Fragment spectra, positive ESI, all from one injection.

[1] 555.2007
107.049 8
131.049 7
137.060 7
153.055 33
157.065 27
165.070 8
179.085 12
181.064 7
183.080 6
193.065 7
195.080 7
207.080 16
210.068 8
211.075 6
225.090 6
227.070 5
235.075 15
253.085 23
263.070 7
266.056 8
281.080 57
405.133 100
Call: Ion C33H31O8+, likely [M+H]+ of C33H30O8; structure open. Collision energy 27.5.
Peak assignments: m/z 107.049 C7H7O+; m/z 131.049 C9H7O+; m/z 137.060 C8H9O2+; m/z 153.055 C8H9O3+; m/z 157.065 C11H9O+; m/z 165.070 C13H9+; m/z 179.085 C14H11+; m/z 181.064 C13H9O+; m/z 183.080 C13H11O+; m/z 193.065 C14H9O+; m/z 195.080 C14H11O+; m/z 207.080 C15H11O+; m/z 211.075 C14H11O2+; m/z 225.090 C15H13O2+; m/z 227.070 C14H11O3+; m/z 235.075 C16H11O2+; m/z 253.085 C16H13O3+; m/z 263.070 C17H11O3+; m/z 281.080 C17H13O4+; m/z 405.133 C24H21O6+ (C9H10O2 lost)

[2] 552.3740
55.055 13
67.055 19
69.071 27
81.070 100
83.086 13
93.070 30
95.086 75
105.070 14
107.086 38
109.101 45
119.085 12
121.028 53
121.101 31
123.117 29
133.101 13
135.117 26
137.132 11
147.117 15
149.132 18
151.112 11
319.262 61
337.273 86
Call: Ion formula probably C28H50N5O6+. This spectrum alone may not be enough to confirm it. Collision energy 27.5.
Peak assignments: m/z 55.055 C4H7+; m/z 67.055 C5H7+; m/z 69.071 C5H9+; m/z 81.070 C6H9+; m/z 83.086 C6H11+; m/z 93.070 C7H9+; m/z 95.086 C7H11+; m/z 105.070 C8H9+; m/z 107.086 C8H11+; m/z 109.101 C8H13+; m/z 119.085 C9H11+; m/z 121.028 C7H5O2+; m/z 121.101 C9H13+; m/z 123.117 C9H15+; m/z 133.101 C10H13+; m/z 135.117 C10H15+; m/z 137.132 C10H17+; m/z 147.117 C11H15+; m/z 149.132 C11H17+; m/z 151.112 C10H15O+
Chance of each structure for C28H49N5O6 [M+H]+: CC(C)CC(N)C(=O)N1CCCC1C(=O)NC(CC(C)C)C(=O)N1CCCC1C(=O)NC(CC(C)C)C(=O)O, p=18%; CCC(C)C(N)C(=O)N1CCCC1C(=O)NC(C(=O)N1CCCC1C(=O)NC(C(=O)O)C(C)CC)C(C)CC (in silico), p=6%; other, p=76%

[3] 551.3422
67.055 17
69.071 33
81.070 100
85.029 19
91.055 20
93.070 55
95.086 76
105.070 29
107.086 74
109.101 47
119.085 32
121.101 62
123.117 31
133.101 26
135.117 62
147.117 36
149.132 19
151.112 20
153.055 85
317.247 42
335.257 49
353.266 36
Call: Ion formula probably C27H51O11+. Collision energy 27.5.
Peak assignments: m/z 67.055 C5H7+; m/z 69.071 C5H9+; m/z 81.070 C6H9+; m/z 85.029 C4H5O2+; m/z 91.055 C7H7+; m/z 93.070 C7H9+; m/z 95.086 C7H11+; m/z 105.070 C8H9+; m/z 107.086 C8H11+; m/z 109.101 C8H13+; m/z 119.085 C9H11+; m/z 121.101 C9H13+; m/z 123.117 C9H15+; m/z 133.101 C10H13+; m/z 135.117 C10H15+; m/z 147.117 C11H15+; m/z 149.132 C11H17+; m/z 151.112 C10H15O+; m/z 153.055 C8H9O3+

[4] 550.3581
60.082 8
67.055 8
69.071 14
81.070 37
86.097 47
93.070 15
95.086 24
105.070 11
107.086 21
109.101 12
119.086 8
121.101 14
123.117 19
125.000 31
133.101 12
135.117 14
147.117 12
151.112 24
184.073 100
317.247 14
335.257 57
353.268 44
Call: Fragments with one fitting formula: 147.117 C11H15+, 135.117 C10H15+, 133.101 C10H13+, 123.117 C9H15+, 121.101 C9H13+, 119.086 C9H11+, 109.101 C8H13+, 107.086 C8H11+, 105.070 C8H9+, 95.086 C7H11+, 93.070 C7H9+, 86.097 C5H12N+, 81.070 C6H9+, 69.071 C5H9+, 67.055 C5H7+. Collision energy 27.5.

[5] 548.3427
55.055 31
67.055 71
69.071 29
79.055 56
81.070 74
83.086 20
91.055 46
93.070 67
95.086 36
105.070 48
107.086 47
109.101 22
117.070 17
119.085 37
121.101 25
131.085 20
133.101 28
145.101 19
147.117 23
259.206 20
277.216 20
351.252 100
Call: Tentatively the lipid MGMG 18:3;O (C27H46O10, [M+NH4]+). Collision energy 27.5.
Peak assignments: m/z 55.055 C4H7+; m/z 67.055 C5H7+; m/z 69.071 C5H9+; m/z 79.055 C6H7+; m/z 81.070 C6H9+; m/z 83.086 C6H11+; m/z 91.055 C7H7+; m/z 93.070 C7H9+; m/z 95.086 C7H11+; m/z 105.070 C8H9+; m/z 107.086 C8H11+; m/z 109.101 C8H13+; m/z 117.070 C9H9+; m/z 119.085 C9H11+; m/z 121.101 C9H13+; m/z 131.085 C10H11+; m/z 133.101 C10H13+; m/z 145.101 C11H13+; m/z 147.117 C11H15+; m/z 259.206 C18H27O+; m/z 277.216 C18H29O2+; m/z 351.252 C21H35O4+ (C6H15NO6 lost)

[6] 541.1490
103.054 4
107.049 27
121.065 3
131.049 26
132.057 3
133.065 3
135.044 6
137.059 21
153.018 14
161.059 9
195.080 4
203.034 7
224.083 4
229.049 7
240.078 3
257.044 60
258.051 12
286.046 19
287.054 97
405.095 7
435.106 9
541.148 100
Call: Ion formula probably C31H25O9+. Collision energy 27.5.
Peak assignments: m/z 103.054 C8H7+; m/z 107.049 C7H7O+; m/z 131.049 C9H7O+; m/z 135.044 C8H7O2+; m/z 137.059 C8H9O2+; m/z 153.018 C7H5O4+; m/z 161.059 C10H9O2+; m/z 203.034 C11H7O4+; m/z 229.049 C13H9O4+; m/z 257.044 C14H9O5+; m/z 258.051 C14H10O5+•; m/z 286.046 C15H10O6+•; m/z 287.054 C15H11O6+; m/z 435.106 C24H19O8+ (C7H6O lost); m/z 541.148 C31H25O9+ precursor

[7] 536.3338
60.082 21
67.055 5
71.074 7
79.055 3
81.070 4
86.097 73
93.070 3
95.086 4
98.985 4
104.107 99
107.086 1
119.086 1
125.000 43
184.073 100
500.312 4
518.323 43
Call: Tentatively the lipid LPC 18:2;O (C26H50NO8P, [M+H]+). Collision energy 27.5.
Peak assignments: m/z 60.082 C3H10N+; m/z 67.055 C5H7+; m/z 86.097 C5H12N+; m/z 98.985 H4O4P+; m/z 104.107 C5H14NO+; m/z 125.000 C2H6O4P+; m/z 184.073 C5H15NO4P+; m/z 518.323 C26H49NO7P+ (H2O lost)

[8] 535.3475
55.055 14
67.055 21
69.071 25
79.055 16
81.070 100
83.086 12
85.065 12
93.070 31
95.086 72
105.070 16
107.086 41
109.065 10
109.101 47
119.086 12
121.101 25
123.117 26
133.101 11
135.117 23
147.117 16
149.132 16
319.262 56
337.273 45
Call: Formula candidates: C27H51O10+, score 0.79. If right, neutral C27H50O10, [M+H]+. Under C27H51O10+: fragment formulas: 337.273 C21H37O3+, 149.132 C11H17+, 147.117 C11H15+, 135.117 C10H15+, 133.101 C10H13+, 123.117 C9H15+, 121.101 C9H13+, 119.086 C9H11+, 109.101 C8H13+, 109.065 C7H9O+, 107.086 C8H11+, 105.070 C8H9+, 95.086 C7H11+, 93.070 C7H9+, 85.065 C5H9O+, 83.086 C6H11+, 81.070 C6H9+, 79.055 C6H7+, 69.071 C5H9+, 67.055 C5H7+, 55.055 C4H7+. Collision energy 27.5.

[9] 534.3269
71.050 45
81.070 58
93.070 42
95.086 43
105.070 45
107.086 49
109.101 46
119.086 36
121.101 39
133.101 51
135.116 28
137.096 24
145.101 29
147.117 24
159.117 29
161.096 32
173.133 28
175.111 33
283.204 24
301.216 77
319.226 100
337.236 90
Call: Ion C26H48NO10+, likely [M+NH4]+ of C26H44O10; structure open. Collision energy 27.5.
Peak assignments: m/z 71.050 C4H7O+; m/z 81.070 C6H9+; m/z 93.070 C7H9+; m/z 95.086 C7H11+; m/z 105.070 C8H9+; m/z 107.086 C8H11+; m/z 109.101 C8H13+; m/z 119.086 C9H11+; m/z 121.101 C9H13+; m/z 133.101 C10H13+; m/z 135.116 C10H15+; m/z 137.096 C9H13O+; m/z 145.101 C11H13+; m/z 147.117 C11H15+; m/z 159.117 C12H15+; m/z 161.096 C11H13O+; m/z 173.133 C13H17+; m/z 175.111 C12H15O+; m/z 337.236 C20H33O4+ (C6H15NO6 lost)

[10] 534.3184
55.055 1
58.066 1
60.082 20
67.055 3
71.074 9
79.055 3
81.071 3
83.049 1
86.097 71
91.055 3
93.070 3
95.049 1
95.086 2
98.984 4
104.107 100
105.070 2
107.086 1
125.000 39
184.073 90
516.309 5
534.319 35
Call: Probably PC 18:2, C26H48NO8P, as [M+H]+. Collision energy 27.5.
Peak assignments: m/z 60.082 C3H10N+; m/z 86.097 C5H12N+; m/z 98.984 H4O4P+; m/z 104.107 C5H14NO+; m/z 125.000 C2H6O4P+; m/z 184.073 C5H15NO4P+; m/z 516.309 C26H47NO7P+ (H2O lost); m/z 534.319 C26H49NO8P+ precursor

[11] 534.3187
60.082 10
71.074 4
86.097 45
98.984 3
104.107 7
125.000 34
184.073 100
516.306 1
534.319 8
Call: Probably PC 18:2, C26H48NO8P, as [M+H]+. Collision energy 27.5.
Peak assignments: m/z 60.082 C3H10N+; m/z 86.097 C5H12N+; m/z 104.107 C5H14NO+; m/z 125.000 C2H6O4P+; m/z 184.073 C5H15NO4P+; m/z 534.319 C26H49NO8P+ precursor

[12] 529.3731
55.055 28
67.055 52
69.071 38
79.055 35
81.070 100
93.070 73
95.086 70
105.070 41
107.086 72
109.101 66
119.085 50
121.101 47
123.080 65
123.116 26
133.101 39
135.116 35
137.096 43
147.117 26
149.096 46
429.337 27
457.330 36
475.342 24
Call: Ion formula probably C29H53O8+. Collision energy 27.5.
Peak assignments: m/z 55.055 C4H7+; m/z 67.055 C5H7+; m/z 69.071 C5H9+; m/z 79.055 C6H7+; m/z 81.070 C6H9+; m/z 93.070 C7H9+; m/z 95.086 C7H11+; m/z 105.070 C8H9+; m/z 107.086 C8H11+; m/z 109.101 C8H13+; m/z 119.085 C9H11+; m/z 121.101 C9H13+; m/z 123.080 C8H11O+; m/z 123.116 C9H15+; m/z 133.101 C10H13+; m/z 135.116 C10H15+; m/z 137.096 C9H13O+; m/z 147.117 C11H15+; m/z 149.096 C10H13O+; m/z 429.337 C28H45O3+ (CH8O5 lost); m/z 457.330 C29H45O4+ (H8O4 lost); m/z 475.342 C29H47O5+ (3 H2O lost)

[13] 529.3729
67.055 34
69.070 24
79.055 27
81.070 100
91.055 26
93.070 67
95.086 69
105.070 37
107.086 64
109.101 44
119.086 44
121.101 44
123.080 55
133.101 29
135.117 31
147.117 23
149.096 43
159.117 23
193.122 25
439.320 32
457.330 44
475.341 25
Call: Ion formula probably C29H53O8+. Collision energy 27.5.
Peak assignments: m/z 67.055 C5H7+; m/z 69.070 C5H9+; m/z 79.055 C6H7+; m/z 81.070 C6H9+; m/z 91.055 C7H7+; m/z 93.070 C7H9+; m/z 95.086 C7H11+; m/z 105.070 C8H9+; m/z 107.086 C8H11+; m/z 109.101 C8H13+; m/z 119.086 C9H11+; m/z 121.101 C9H13+; m/z 123.080 C8H11O+; m/z 133.101 C10H13+; m/z 135.117 C10H15+; m/z 147.117 C11H15+; m/z 149.096 C10H13O+; m/z 159.117 C12H15+; m/z 193.122 C12H17O2+; m/z 439.320 C29H43O3+ (H10O5 lost); m/z 457.330 C29H45O4+ (H8O4 lost); m/z 475.341 C29H47O5+ (3 H2O lost)

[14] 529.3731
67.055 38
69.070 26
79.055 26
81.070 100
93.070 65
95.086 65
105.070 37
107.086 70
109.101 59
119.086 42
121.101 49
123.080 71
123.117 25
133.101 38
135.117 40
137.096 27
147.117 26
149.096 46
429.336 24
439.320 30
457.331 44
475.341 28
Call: Ion formula probably C29H53O8+. Collision energy 27.5.
Peak assignments: m/z 67.055 C5H7+; m/z 69.070 C5H9+; m/z 79.055 C6H7+; m/z 81.070 C6H9+; m/z 93.070 C7H9+; m/z 95.086 C7H11+; m/z 105.070 C8H9+; m/z 107.086 C8H11+; m/z 109.101 C8H13+; m/z 119.086 C9H11+; m/z 121.101 C9H13+; m/z 123.080 C8H11O+; m/z 123.117 C9H15+; m/z 133.101 C10H13+; m/z 135.117 C10H15+; m/z 137.096 C9H13O+; m/z 147.117 C11H15+; m/z 149.096 C10H13O+; m/z 429.336 C28H45O3+ (CH8O5 lost); m/z 439.320 C29H43O3+ (H10O5 lost); m/z 457.331 C29H45O4+ (H8O4 lost); m/z 475.341 C29H47O5+ (3 H2O lost)

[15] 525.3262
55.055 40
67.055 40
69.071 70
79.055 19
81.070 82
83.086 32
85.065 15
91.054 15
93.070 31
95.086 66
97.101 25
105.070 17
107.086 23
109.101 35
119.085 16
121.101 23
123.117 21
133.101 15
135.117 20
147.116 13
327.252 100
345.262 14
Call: Neutral losses: C6H12O6 to 345.262. Formula candidates: C25H49O11+, score 0.70. If right, neutral C25H48O11, [M+H]+. Under C25H49O11+: fragment formulas: 345.262 C19H37O5+, 327.252 C19H35O4+, 147.116 C11H15+, 135.117 C10H15+, 133.101 C10H13+, 123.117 C9H15+, 121.101 C9H13+, 119.085 C9H11+, 109.101 C8H13+, 107.086 C8H11+, 105.070 C8H9+, 97.101 C7H13+, 95.086 C7H11+, 93.070 C7H9+, 91.054 C7H7+, 85.065 C5H9O+, 83.086 C6H11+, 81.070 C6H9+, 79.055 C6H7+, 69.071 C5H9+, 67.055 C5H7+, 55.055 C4H7+. Collision energy 27.5.

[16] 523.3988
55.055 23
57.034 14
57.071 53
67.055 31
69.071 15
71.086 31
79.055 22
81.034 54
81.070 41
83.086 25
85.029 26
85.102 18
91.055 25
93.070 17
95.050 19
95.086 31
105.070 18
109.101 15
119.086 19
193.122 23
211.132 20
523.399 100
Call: Fragments with one fitting formula: 119.086 C9H11+, 109.101 C8H13+, 105.070 C8H9+, 95.086 C7H11+, 95.050 C6H7O+, 93.070 C7H9+, 91.055 C7H7+, 85.102 C6H13+, 85.029 C4H5O2+, 83.086 C6H11+, 81.070 C6H9+, 81.034 C5H5O+, 79.055 C6H7+, 71.086 C5H11+, 69.071 C5H9+, 67.055 C5H7+. Possible markers: 91.055 (benzyl or tropylium). Collision energy 27.5.

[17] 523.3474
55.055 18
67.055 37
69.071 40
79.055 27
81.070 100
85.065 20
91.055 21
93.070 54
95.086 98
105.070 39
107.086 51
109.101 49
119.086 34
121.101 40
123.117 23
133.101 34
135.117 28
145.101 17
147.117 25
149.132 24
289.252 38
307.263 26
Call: Fragments with one fitting formula: 149.132 C11H17+, 147.117 C11H15+, 145.101 C11H13+, 135.117 C10H15+, 133.101 C10H13+, 123.117 C9H15+, 121.101 C9H13+, 119.086 C9H11+, 109.101 C8H13+, 107.086 C8H11+, 105.070 C8H9+, 95.086 C7H11+, 93.070 C7H9+, 91.055 C7H7+, 85.065 C5H9O+, 81.070 C6H9+, 79.055 C6H7+, 69.071 C5H9+, 67.055 C5H7+. Possible markers: 91.055 (benzyl or tropylium). Collision energy 27.5.

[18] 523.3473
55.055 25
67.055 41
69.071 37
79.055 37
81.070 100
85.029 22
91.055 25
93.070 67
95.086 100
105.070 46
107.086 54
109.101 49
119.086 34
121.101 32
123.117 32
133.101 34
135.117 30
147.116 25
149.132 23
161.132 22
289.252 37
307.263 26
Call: Formula candidates: C26H51O10+, score 0.74. If right, neutral C26H50O10, [M+H]+. Under C26H51O10+: fragment formulas: 161.132 C12H17+, 149.132 C11H17+, 147.116 C11H15+, 135.117 C10H15+, 133.101 C10H13+, 123.117 C9H15+, 121.101 C9H13+, 119.086 C9H11+, 109.101 C8H13+, 107.086 C8H11+, 105.070 C8H9+, 95.086 C7H11+, 93.070 C7H9+, 91.055 C7H7+, 85.029 C4H5O2+, 81.070 C6H9+, 79.055 C6H7+, 69.071 C5H9+, 67.055 C5H7+, 55.055 C4H7+. Collision energy 27.5.

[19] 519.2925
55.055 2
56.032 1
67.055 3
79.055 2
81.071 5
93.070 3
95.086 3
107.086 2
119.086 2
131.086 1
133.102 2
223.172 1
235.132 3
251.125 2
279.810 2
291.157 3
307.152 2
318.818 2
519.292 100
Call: Ion C27H44NaO8+, likely [M+Na]+ of C27H44O8; structure open. Collision energy 27.5.
Peak assignments: m/z 55.055 C4H7+; m/z 67.055 C5H7+; m/z 79.055 C6H7+; m/z 81.071 C6H9+; m/z 93.070 C7H9+; m/z 95.086 C7H11+; m/z 107.086 C8H11+; m/z 119.086 C9H11+; m/z 131.086 C10H11+; m/z 133.102 C10H13+; m/z 235.132 C12H20NaO3+; m/z 251.125 C12H20NaO4+; m/z 291.157 C15H24NaO4+; m/z 307.152 C15H24NaO5+; m/z 519.292 C27H44NaO8+ precursor

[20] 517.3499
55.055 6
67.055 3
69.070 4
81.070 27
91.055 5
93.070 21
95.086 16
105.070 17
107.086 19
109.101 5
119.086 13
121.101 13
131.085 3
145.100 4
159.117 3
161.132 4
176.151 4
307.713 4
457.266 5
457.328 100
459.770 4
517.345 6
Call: Ion formula probably C29H50NaO6+. Collision energy 27.5.
Peak assignments: m/z 55.055 C4H7+; m/z 81.070 C6H9+; m/z 91.055 C7H7+; m/z 93.070 C7H9+; m/z 95.086 C7H11+; m/z 105.070 C8H9+; m/z 107.086 C8H11+; m/z 109.101 C8H13+; m/z 119.086 C9H11+; m/z 121.101 C9H13+; m/z 457.328 C27H46NaO4+ (C2H4O2 lost); m/z 517.345 C29H50NaO6+ precursor

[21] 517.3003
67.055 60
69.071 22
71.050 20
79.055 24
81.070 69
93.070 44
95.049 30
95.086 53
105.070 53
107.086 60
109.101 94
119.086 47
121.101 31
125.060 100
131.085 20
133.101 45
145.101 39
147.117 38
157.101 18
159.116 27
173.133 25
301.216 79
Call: Ion formula probably C26H45O10+. Collision energy 27.5.
Peak assignments: m/z 67.055 C5H7+; m/z 69.071 C5H9+; m/z 71.050 C4H7O+; m/z 79.055 C6H7+; m/z 81.070 C6H9+; m/z 93.070 C7H9+; m/z 95.049 C6H7O+; m/z 95.086 C7H11+; m/z 105.070 C8H9+; m/z 107.086 C8H11+; m/z 109.101 C8H13+; m/z 119.086 C9H11+; m/z 121.101 C9H13+; m/z 125.060 C7H9O2+; m/z 131.085 C10H11+; m/z 133.101 C10H13+; m/z 145.101 C11H13+; m/z 147.117 C11H15+; m/z 157.101 C12H13+; m/z 159.116 C12H15+; m/z 173.133 C13H17+

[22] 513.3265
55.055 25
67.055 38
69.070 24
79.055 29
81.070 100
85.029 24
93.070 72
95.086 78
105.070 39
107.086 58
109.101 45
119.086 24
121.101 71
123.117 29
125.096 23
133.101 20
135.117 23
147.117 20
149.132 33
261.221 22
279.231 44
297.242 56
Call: Fragments with one fitting formula: 149.132 C11H17+, 147.117 C11H15+, 135.117 C10H15+, 133.101 C10H13+, 125.096 C8H13O+, 123.117 C9H15+, 121.101 C9H13+, 119.086 C9H11+, 109.101 C8H13+, 107.086 C8H11+, 105.070 C8H9+, 95.086 C7H11+, 93.070 C7H9+, 85.029 C4H5O2+, 81.070 C6H9+, 79.055 C6H7+, 69.070 C5H9+, 67.055 C5H7+, 55.055 C4H7+. Collision energy 27.5.

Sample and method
Source given for the study: Cercis glabra
Instrument: Q Exactive
Project: Reference metabolome of Cercis glabra, several tissues, redundant spectra removed
